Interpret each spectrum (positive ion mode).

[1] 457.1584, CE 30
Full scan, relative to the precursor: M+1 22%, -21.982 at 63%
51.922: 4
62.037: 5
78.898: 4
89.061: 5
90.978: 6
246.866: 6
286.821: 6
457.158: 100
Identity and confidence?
Best ion formula, uncertain: C21H26N2NaO8+. This ion alone may not settle the call. RT = 37.2 min

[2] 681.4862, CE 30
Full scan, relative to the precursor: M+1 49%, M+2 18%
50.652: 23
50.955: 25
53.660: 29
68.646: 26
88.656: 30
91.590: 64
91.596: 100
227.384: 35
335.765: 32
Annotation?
Composition C41H70KO5+; not identified further. This ion alone may not settle the call. Much of the strong signal is not assigned to this ion. RT = 37.3 min

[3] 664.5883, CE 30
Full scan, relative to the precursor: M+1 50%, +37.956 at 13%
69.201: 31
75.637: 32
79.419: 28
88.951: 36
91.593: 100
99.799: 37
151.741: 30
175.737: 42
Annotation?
Best ion formula, uncertain: C41H78NO5+. A better scan would help confirm this. Much of the strong signal is not assigned to this ion. RT = 37.5 min

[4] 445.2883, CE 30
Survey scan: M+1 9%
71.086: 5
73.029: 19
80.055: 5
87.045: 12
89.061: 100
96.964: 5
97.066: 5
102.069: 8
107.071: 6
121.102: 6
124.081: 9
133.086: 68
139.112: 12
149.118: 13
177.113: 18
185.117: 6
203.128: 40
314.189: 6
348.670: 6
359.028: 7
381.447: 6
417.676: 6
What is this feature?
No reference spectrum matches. Formula: undetermined. RT = 37.5 min

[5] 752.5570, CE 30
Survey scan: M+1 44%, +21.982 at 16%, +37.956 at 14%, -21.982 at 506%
57.034: 22 (C3H5O+)
57.071: 53 (C4H9+)
67.055: 4
71.086: 64 (C5H11+)
85.102: 43 (C6H13+)
99.081: 7 (C6H11O+)
99.118: 6 (C7H15+)
109.101: 4
113.133: 5 (C8H17+)
120.967: 75
134.900: 4
145.998: 20 (C2H6NNaO3P+)
164.009: 100 (C2H8NNaO4P+)
272.213: 5
447.283: 5
589.556: 40
590.561: 23
611.535: 17
612.537: 7
709.515: 46 (C39H75NaO7P+ (C2H5N lost))
710.518: 16
752.558: 10 (C41H80NNaO7P+ precursor)
Annotation?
Ion C41H80NNaO7P+, likely [M+Na]+ of C41H80NO7P; structure open. (p = 0.71). RT = 37.2 min

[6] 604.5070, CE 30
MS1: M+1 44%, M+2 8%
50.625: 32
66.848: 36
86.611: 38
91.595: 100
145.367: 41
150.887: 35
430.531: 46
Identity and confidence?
Composition C36H71KNO3+; not identified further. This ion alone may not settle the call. Much of the strong signal is not assigned to this ion. RT = 37.2 min

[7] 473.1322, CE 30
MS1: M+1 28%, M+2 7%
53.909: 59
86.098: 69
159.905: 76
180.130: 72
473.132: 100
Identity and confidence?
Best ion formula, uncertain: C21H26KN2O8+. This ion alone may not settle the call. Much of the strong signal is not assigned to this ion. RT = 37.4 min

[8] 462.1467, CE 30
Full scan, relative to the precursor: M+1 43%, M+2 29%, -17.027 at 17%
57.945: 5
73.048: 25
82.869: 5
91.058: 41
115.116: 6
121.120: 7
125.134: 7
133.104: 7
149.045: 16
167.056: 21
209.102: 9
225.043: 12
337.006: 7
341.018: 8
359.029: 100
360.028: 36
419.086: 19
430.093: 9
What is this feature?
Reads as siloxane background ion. (p = 0.95). RT = 37.2 min

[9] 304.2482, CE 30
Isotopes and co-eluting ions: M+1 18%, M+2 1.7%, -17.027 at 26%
69.071: 29 (C5H9+)
111.117: 100 (C8H15+)
112.121: 8
199.170: 7 (C12H23O2+)
Which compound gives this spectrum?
[M+NH4]+ of C16H30O4, probably 2,2,4-Trimethyl-1,3-pentadienol diisobutyrate, CC(C)C(=O)OCC(C)(C)C(OC(=O)C(C)C)C(C)C. (p = 0.87). RT = 37.4 min.
Chance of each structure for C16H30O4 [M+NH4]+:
0.87 2,2,4-Trimethyl-1,3-pentadienol diisobutyrate, CC(C)C(=O)OCC(C)(C)C(OC(=O)C(C)C)C(C)C
0.04 (3-butanoyloxy-2,2,4-trimethylpentyl) butanoate, CCCC(=O)OCC(C)(C)C(OC(=O)CCC)C(C)C
0.09 other

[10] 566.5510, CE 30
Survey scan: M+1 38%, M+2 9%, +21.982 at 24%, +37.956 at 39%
95.087: 2
196.207: 8 (C13H26N+)
208.206: 100 (C14H26N+)
209.209: 9
226.217: 15 (C14H28NO+)
408.420: 2
What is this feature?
Tentatively the lipid Cer 36:1;O2 (C36H71NO3, [M+H]+). (p = 0.63). RT = 37.2 min

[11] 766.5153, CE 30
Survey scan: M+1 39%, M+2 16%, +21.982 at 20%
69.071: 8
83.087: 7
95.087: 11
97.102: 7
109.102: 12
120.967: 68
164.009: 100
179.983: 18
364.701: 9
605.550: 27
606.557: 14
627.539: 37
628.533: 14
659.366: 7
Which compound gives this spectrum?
Composition C41H78KNO7P+; not identified further. This ion alone may not settle the call. RT = 36.9 min

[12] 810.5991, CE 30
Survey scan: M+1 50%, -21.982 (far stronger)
57.071: 3
69.070: 4
71.086: 4 (C5H11+)
81.071: 3
86.097: 25 (C5H12N+)
95.086: 6 (C7H11+)
109.102: 3
146.982: 100 (C2H5NaO4P+)
147.986: 2
467.249: 3
576.355: 3
605.551: 15
606.556: 4
627.532: 22
628.535: 12
631.820: 3
751.525: 6
752.524: 5
810.597: 3 (C44H86NNaO8P+ precursor)
What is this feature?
Probably PC 36:1, C44H86NO8P, as [M+Na]+. This ion alone may not settle the call. (p = 0.88). RT = 37.0 min

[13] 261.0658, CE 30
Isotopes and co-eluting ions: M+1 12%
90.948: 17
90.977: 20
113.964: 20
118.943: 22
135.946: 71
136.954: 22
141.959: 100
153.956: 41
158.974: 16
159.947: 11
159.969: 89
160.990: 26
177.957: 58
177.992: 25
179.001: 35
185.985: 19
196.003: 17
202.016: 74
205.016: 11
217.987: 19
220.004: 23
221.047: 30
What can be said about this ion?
Reads as iron adduct ion (FeC9H19NO4+). (p = 0.83). RT = 37.5 min

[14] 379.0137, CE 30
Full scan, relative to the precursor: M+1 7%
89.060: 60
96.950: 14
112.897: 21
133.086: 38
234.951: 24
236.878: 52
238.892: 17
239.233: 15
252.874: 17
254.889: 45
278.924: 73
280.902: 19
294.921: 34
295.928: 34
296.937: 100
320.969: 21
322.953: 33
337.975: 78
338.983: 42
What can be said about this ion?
Reads as inorganic or metal-containing ion. (p = 0.80). RT = 37.5 min

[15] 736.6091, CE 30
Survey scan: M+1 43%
67.055: 57 (C5H7+)
67.085: 20
81.071: 41 (C6H9+)
93.071: 22 (C7H9+)
95.086: 37 (C7H11+)
109.102: 100 (C8H13+)
117.129: 22
121.102: 46 (C9H13+)
123.118: 32 (C9H15+)
156.878: 24
164.980: 20
173.117: 37 (C9H17O3+)
191.179: 25
200.771: 20
229.144: 42 (C12H21O4+)
242.866: 23
335.274: 25 (C25H35+)
437.326: 51 (C26H45O5+)
493.390: 80 (C30H53O5+)
494.389: 35
504.906: 27
535.628: 26
What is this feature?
Best ion formula, uncertain: C44H82NO7+. (p = 0.57). RT = 37.1 min

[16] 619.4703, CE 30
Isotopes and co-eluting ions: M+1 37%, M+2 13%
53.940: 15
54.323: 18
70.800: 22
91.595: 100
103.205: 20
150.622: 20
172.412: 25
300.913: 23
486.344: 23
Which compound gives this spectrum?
Composition C36H68KO5+; not identified further. This ion alone may not settle the call. Much of the strong signal is not assigned to this ion. RT = 37.4 min

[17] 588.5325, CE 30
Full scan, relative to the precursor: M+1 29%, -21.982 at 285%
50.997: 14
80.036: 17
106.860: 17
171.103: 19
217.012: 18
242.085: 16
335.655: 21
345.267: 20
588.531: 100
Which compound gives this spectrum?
Composition C36H71NNaO3+; not identified further. This ion alone may not settle the call. RT = 37.1 min

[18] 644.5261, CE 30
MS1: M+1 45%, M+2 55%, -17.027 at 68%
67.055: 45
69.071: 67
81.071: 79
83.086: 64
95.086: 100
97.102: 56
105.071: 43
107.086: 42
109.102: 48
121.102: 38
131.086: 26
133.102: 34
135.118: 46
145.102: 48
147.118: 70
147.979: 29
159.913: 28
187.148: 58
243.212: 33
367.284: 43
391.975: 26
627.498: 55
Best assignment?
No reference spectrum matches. Formula: undetermined. RT = 37.3 min

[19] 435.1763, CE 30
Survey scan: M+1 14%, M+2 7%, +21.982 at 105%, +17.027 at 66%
53.986: 9
56.978: 8
57.034: 31 (C3H5O+)
73.005: 10
75.045: 58 (C3H7O2+)
93.056: 100 (C3H9O3+)
106.066: 23 (C7H8N+)
132.045: 45 (C8H6NO+)
140.007: 12
143.828: 10
225.101: 10 (C11H15NO4+•)
297.721: 11
370.806: 12
417.164: 16
Best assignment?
Best ion formula, uncertain: C21H27N2O8+. (p = 0.63). RT = 37.2 min.
Chance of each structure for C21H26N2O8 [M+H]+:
0.18 O=C(Nc1ccc(Cc2ccc(NC(=O)OCC(O)CO)cc2)cc1)OCC(O)CO (in silico)
0.82 other

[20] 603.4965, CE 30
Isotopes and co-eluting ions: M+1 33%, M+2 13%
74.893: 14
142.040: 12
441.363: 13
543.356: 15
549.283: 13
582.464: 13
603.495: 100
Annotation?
Composition C36H68NaO5+; not identified further. This ion alone may not settle the call. RT = 37.4 min

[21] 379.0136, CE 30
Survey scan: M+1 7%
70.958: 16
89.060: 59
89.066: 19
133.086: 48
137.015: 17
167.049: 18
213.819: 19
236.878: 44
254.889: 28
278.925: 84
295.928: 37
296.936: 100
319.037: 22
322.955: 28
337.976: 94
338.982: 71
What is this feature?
Reads as inorganic or metal-containing ion. (p = 0.80). RT = 37.2 min

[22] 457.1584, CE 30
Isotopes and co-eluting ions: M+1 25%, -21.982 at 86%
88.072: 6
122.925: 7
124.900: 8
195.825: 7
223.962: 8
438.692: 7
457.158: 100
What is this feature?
Best ion formula, uncertain: C21H26N2NaO8+. This ion alone may not settle the call. RT = 37.5 min

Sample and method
Source given for the study: Reticulitermes speratus
MS platform: Q Exactive
This injection: isolate: WMC_MT548; tissue: Worker midgut content; organism: Reticulitermes speratus
